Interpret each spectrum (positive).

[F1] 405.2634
81.0701:34[C6H9+] 83.0856:29[C6H11+] 95.0855:46[C7H11+] 109.1013:28[C8H13+] 126.0221:50 333.2205:46[C24H29O+ (loss of H8O4)] 351.2317:100[C24H31O2+ (loss of 3 H2O)] 352.2340:26 353.2473:33 369.2421:43[C24H33O3+ (loss of 2 H2O)]
Assignment: Likely formula C24H36O5 ([M+H]+, ion C24H37O5+). Class: Steroids and steroid derivatives. It comes off at 290 s.
Candidates for C24H36O5 [M+H]+, with the chance of each: 6,7-diketolithocholic acid, CC(CCC(=O)O)C1CCC2C3C(=O)C(=O)C4CC(O)CCC4(C)C3CCC12C, p=0.07; 2beta,3beta-Dihydroxy-6-oxo-5alpha-chol-7-en-24-oic acid, CC(CCC(=O)O)C1CCC2C3=CC(=O)C4CC(O)C(O)CC4(C)C3CCC21C, p=0.04; not listed, p=0.89

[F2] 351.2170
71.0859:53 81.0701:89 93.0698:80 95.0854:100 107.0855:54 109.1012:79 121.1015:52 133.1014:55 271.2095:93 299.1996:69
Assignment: Likely formula C20H30O5 ([M+H]+, ion C20H31O5+). It comes off at 292 s.

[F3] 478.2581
120.0809:61[C8H10N+] 121.0843:6 131.0857:26[C10H11+] 133.1014:21[C10H13+] 149.0961:6[C10H13O+] 166.0863:63[C9H12NO2+] 167.0899:8 239.1794:7[C18H23+] 285.1843:100[C19H25O2+] 286.1876:24
Assignment: Likely formula C29H35NO5 ([M+H]+, ion C29H36NO5+). It comes off at 291 s.

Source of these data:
Species: Mus musculus
MS platform: Q-Exactive
Study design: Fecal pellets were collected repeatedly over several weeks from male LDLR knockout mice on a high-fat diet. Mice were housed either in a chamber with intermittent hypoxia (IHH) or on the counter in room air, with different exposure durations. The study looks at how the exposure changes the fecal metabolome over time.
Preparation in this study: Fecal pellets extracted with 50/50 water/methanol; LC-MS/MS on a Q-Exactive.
Sample: medium: high-fat diet; extract: 50/50 water/methanol; time: collection 2; material: feces; cage: 10; setting: In chamber; genotype: LDLR knockout; latitude and longitude as deposited: 32.84 N, 117.26 W; dose: 4 weeks; treatment: intermittent hypoxia (IHH)
Dataset: Mouse Fecal Metabolites
Accession: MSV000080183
